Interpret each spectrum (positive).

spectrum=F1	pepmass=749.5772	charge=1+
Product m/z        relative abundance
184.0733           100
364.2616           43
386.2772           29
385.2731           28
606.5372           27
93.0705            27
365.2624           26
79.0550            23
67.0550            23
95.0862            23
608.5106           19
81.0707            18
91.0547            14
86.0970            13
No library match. No formula scored well. Small ions: 95.0862 C7H11+, 93.0705 C7H9+, 91.0547 C7H7+, 86.0970 C5H12N+, 81.0707 C6H9+, 79.0550 C6H7+, 67.0550 C5H7+. Elutes at 1075 s.

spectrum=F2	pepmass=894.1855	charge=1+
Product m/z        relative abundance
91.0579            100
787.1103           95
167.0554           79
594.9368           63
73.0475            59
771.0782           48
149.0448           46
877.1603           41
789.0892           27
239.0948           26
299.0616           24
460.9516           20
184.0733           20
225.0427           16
Reads as siloxane background ion. (p = 0.95). Elutes at 1077 s.

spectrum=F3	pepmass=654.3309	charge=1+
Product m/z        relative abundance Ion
637.3060           100                C33H51O8P2+
525.1798           39
581.2412           33
393.0872           19                 C15H23O8P2+
337.0241           14                 C11H15O8P2+
184.0739           13
469.1181           6                  C21H27O8P2+
57.0709            6                  C4H9+
654.3304           5                  precursor
147.1170           4                  C11H15+
Tentatively CC(C)(C)c1ccc(OP2(=O)OCC3(CO2)COP(=O)(Oc2ccc(C(C)(C)C)cc2C(C)(C)C)OC3)c(C(C)(C)C)c1 (C33H50O8P2, [M+NH4]+). (p = 0.64). Elutes at 1077 s.
Chance of each structure for C33H50O8P2 [M+NH4]+: CC(C)(C)c1ccc(OP2(=O)OCC3(CO2)COP(=O)(Oc2ccc(C(C)(C)C)cc2C(C)(C)C)OC3)c(C(C)(C)C)c1, p=64% | not listed, p=36%

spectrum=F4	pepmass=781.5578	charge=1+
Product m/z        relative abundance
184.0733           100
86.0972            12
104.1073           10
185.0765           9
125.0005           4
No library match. No formula scored well. Small ions: 104.1073 C5H14NO+, 86.0972 C5H12N+. Elutes at 1079 s.

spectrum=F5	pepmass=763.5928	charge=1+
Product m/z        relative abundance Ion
184.0734           100
763.5950           51                 precursor
185.0769           33
186.0777           25
86.0970            15                 C5H12N+
124.9999           7
87.1003            4
Ion formula probably C41H84N2O8P+. (p = 0.68). Elutes at 1087 s.

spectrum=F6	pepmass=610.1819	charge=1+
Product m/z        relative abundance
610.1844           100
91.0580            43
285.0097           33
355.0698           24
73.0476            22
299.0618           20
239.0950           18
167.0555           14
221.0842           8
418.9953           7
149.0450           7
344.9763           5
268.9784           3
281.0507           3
Reads as siloxane background ion. (p = 0.95). Elutes at 1096 s.

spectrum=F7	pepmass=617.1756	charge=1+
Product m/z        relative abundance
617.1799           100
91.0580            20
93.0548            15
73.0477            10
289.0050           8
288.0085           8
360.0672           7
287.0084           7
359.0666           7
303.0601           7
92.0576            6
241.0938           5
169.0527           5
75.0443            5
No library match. No formula scored well. Small ions: 93.0548 C3H9O3+, 75.0443 C3H7O2+. Elutes at 1100 s.

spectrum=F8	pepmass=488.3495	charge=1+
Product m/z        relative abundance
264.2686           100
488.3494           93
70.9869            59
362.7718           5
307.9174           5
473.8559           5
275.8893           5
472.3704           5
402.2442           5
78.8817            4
Ion formula probably C26H51NO5P+. Elutes at 1106 s.

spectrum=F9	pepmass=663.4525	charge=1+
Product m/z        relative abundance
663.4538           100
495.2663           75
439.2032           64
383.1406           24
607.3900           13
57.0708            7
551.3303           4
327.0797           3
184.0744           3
The ion is C42H64O4P+. Elutes at 1107 s.

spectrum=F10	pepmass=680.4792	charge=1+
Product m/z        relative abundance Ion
495.2661           100                C30H40O4P+
663.4545           99                 C42H64O4P+
439.2043           36                 C26H32O4P+
184.0745           15
551.3285           13                 C34H48O4P+
383.1428           5                  C22H24O4P+
[M+NH4]+ of C42H63O4P, probably Tris(2,4-di-tert-butylphenyl)phosphate, CC(C)(C)c1ccc(OP(=O)(Oc2ccc(C(C)(C)C)cc2C(C)(C)C)Oc2ccc(C(C)(C)C)cc2C(C)(C)C)c(C(C)(C)C)c1. Class: Organic phosphoric acids and derivatives. (p = 0.74). Elutes at 1108 s.
Chance of each structure for C42H63O4P [M+NH4]+: Tris(2,4-di-tert-butylphenyl)phosphate, CC(C)(C)c1ccc(OP(=O)(Oc2ccc(C(C)(C)C)cc2C(C)(C)C)Oc2ccc(C(C)(C)C)cc2C(C)(C)C)c(C(C)(C)C)c1, p=74% | not listed, p=26%

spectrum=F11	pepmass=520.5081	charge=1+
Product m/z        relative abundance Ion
520.5087           100                precursor
264.2684           19
280.2634           14
502.4984           10                 C34H64NO+
69.0707            8                  C5H9+
83.0861            8                  C6H11+
95.0860            7                  C7H11+
67.0550            7                  C5H7+
81.0705            6                  C6H9+
93.0704            6                  C7H9+
97.1016            6                  C7H13+
121.1014           5                  C9H13+
55.0551            5                  C4H7+
79.0549            5                  C6H7+
The ion is C34H66NO2+. (p = 0.99). Elutes at 1113 s.

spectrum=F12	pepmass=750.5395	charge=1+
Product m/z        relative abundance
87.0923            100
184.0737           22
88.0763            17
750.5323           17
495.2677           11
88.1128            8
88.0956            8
Ion formula probably C43H77NO7P+. This scan alone may not settle the call. Some main peaks are unassigned, so the spectrum may be mixed. Elutes at 1118 s.

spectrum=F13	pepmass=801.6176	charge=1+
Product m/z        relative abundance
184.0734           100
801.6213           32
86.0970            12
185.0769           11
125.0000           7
Ion formula probably C45H87NO8P+. Elutes at 1119 s.

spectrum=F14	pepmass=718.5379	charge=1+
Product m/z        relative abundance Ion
603.5345           100
95.0860            20                 C7H11+
69.0707            16                 C5H9+
83.0862            15                 C6H11+
81.0705            15                 C6H9+
97.1017            13                 C7H13+
109.1015           12                 C8H13+
121.1014           11                 C9H13+
67.0550            11                 C5H7+
135.1168           10                 C10H15+
55.0551            6                  C4H7+
155.0103           6                  C3H8O5P+
111.1172           6                  C8H15+
265.2525           5
The ion is C39H77NO8P+. Class: Glycerophospholipids. (p = 0.99). Elutes at 1120 s.

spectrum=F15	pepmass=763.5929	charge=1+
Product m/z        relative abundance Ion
184.0734           100
763.5956           48                 precursor
185.0769           31
186.0777           23
86.0970            15                 C5H12N+
125.0000           7
70.9798            6
Ion formula probably C41H84N2O8P+. (p = 0.68). Elutes at 1120 s.

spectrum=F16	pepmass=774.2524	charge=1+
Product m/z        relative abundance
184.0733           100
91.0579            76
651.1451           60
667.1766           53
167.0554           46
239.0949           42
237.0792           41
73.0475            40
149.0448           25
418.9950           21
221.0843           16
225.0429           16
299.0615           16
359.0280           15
Reads as siloxane background ion. This scan alone may not settle the call. (p = 0.93). Elutes at 1121 s.

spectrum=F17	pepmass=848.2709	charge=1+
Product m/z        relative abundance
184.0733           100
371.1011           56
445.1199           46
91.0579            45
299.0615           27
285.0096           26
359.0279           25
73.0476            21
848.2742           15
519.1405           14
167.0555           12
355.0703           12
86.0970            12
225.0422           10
Reads as siloxane background ion. (p = 0.95). Elutes at 1122 s.

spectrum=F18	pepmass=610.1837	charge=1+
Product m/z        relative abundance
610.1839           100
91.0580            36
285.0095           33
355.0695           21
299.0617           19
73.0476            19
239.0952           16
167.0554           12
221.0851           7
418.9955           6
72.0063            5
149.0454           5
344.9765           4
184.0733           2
Reads as siloxane background ion. (p = 0.95). Elutes at 1133 s.

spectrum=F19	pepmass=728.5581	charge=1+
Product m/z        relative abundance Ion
728.5624           100                precursor
339.2893           78
184.0732           76
390.2765           65                 C24H38O4+•
95.0860            25                 C7H11+
81.0705            23                 C6H9+
83.0861            22                 C6H11+
69.0707            18                 C5H9+
292.2994           17
97.1017            16                 C7H13+
109.1015           15                 C8H13+
86.0970            15                 C5H12N+
587.5397           14
67.0550            14                 C5H7+
The ion is C41H79NO7P+. Class: Glycerophospholipids. (p = 0.91). Elutes at 1133 s.

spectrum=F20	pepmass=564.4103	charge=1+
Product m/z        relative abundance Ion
361.1864           100
547.3853           97                 C30H59O4S2+
120.9779           60                 C3H5OS2+
55.0188            44                 C3H3O+
105.0008           41                 C3H5O2S+
73.0291            16                 C3H5O2+
57.0707            14                 C4H9+
71.0864            12                 C5H11+
85.1020            10                 C6H13+
91.0582            8                  C4H11S+
83.0864            8                  C6H11+
97.1017            8                  C7H13+
111.1175           8                  C8H15+
174.9891           7                  C6H7O2S2+
Ion formula probably C30H62NO4S2+. This ion alone may not settle the call. (p = 0.87). Elutes at 1141 s.

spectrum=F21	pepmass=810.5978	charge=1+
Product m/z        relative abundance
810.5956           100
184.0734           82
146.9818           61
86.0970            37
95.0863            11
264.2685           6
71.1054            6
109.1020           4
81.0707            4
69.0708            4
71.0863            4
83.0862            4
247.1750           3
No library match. No formula scored well. Small ions: 109.1020 C8H13+, 95.0863 C7H11+, 86.0970 C5H12N+, 81.0707 C6H9+, 69.0708 C5H9+. Elutes at 1145 s.

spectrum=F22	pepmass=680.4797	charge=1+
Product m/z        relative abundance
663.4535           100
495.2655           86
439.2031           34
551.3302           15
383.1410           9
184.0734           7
Ion formula probably C42H67NO4P+. Elutes at 1151 s.

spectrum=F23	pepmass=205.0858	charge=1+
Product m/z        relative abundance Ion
149.0233           100                C8H5O3+
87.0447            71                 C4H7O2+
57.0708            17                 C4H9+
104.9675           4
[M+H-H2O]+ of C12H14O4; probably Monobutyl phthalate, CCCCOC(=O)c1ccccc1C(=O)O or a near isomer. (p = 0.83). Elutes at 1151 s.
Chance of each structure for C12H14O4 [M+H-H2O]+: Monobutyl phthalate, CCCCOC(=O)c1ccccc1C(=O)O, p=33% | not listed, p=67%

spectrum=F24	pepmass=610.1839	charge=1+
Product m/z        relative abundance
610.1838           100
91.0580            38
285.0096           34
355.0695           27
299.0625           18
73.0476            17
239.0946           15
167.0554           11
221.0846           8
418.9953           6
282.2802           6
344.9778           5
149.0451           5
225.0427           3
Reads as siloxane background ion. (p = 0.95). Elutes at 1157 s.

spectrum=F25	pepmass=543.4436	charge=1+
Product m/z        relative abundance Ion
143.0162           100                C6H7O2S+
543.4442           98                 precursor
55.0188            93                 C3H3O+
89.0062            58                 C3H5OS+
357.2455           57
329.2147           51                 C18H33O3S+
115.0215           47                 C5H7OS+
73.0292            12                 C3H5O2+
347.2253           11                 C18H35O4S+
375.2571           8                  C20H39O4S+
57.0709            5                  C4H9+
161.0269           5                  C6H9O3S+
71.0863            4                  C5H11+
Tentatively dodecyl 3-(3-oxo-3-tetradecoxypropyl)sulfanylpropanoate, CCCCCCCCCCCCCCOC(=O)CCSCCC(=O)OCCCCCCCCCCCC or a related isomer (C32H62O4S, [M+H]+). Class: Carboxylic acids and derivatives. (p = 0.68). Elutes at 1161 s.
Chance of each structure for C32H62O4S [M+H]+: dodecyl 3-(3-oxo-3-tetradecoxypropyl)sulfanylpropanoate, CCCCCCCCCCCCCCOC(=O)CCSCCC(=O)OCCCCCCCCCCCC, p=68% | not listed, p=32%

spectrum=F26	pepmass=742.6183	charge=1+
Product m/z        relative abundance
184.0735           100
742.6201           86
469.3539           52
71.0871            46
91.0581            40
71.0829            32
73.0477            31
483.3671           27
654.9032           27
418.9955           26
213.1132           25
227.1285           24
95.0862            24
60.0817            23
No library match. No formula scored well. Small ions: 95.0862 C7H11+, 60.0817 C3H10N+. Elutes at 1164 s.

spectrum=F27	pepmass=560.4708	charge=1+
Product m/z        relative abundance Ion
543.4442           100                C32H63O4S+
143.0162           42                 C6H7O2S+
55.0188            38                 C3H3O+
89.0062            25                 C3H5OS+
115.0215           20                 C5H7OS+
357.2459           11
329.2143           8
73.0292            5                  C3H5O2+
Tentatively dodecyl 3-(3-oxo-3-tetradecoxypropyl)sulfanylpropanoate, CCCCCCCCCCCCCCOC(=O)CCSCCC(=O)OCCCCCCCCCCCC or a related isomer (C32H62O4S, [M+NH4]+). Class: Carboxylic acids and derivatives. (p = 0.63). Elutes at 1166 s.
Chance of each structure for C32H62O4S [M+NH4]+: dodecyl 3-(3-oxo-3-tetradecoxypropyl)sulfanylpropanoate, CCCCCCCCCCCCCCOC(=O)CCSCCC(=O)OCCCCCCCCCCCC, p=63% | tridecyl 3-(3-oxo-3-tridecoxypropyl)sulfanylpropanoate, CCCCCCCCCCCCCOC(=O)CCSCCC(=O)OCCCCCCCCCCCCC, p=3% | not listed, p=34%

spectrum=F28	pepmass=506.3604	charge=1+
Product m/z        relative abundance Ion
264.2686           100                C18H34N+
488.3500           74                 C26H51NO5P+
408.3834           25
390.3729           9
168.1383           5                  C10H18NO+
506.3607           5                  precursor
Probably CerP 26:1;O2, C26H52NO6P, as [M+H]+. (p = 0.81). Elutes at 1169 s.

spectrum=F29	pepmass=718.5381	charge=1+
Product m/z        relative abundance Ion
603.5346           100
95.0861            20                 C7H11+
69.0707            17                 C5H9+
83.0862            16                 C6H11+
81.0705            15                 C6H9+
97.1017            12                 C7H13+
67.0551            11                 C5H7+
121.1014           11                 C9H13+
135.1169           10                 C10H15+
109.1015           10                 C8H13+
155.0104           6                  C3H8O5P+
701.5121           6                  C39H74O8P+
55.0551            5                  C4H7+
265.2526           5                  C18H33O+
The ion is C39H77NO8P+. Class: Glycerophospholipids. (p = 0.99). Elutes at 1173 s.

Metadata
MS platform: Q Exactive
Material: lipid standard mix
Method: reverse phase LC, Q Exactive, positive mode
Run type: standard
Dataset: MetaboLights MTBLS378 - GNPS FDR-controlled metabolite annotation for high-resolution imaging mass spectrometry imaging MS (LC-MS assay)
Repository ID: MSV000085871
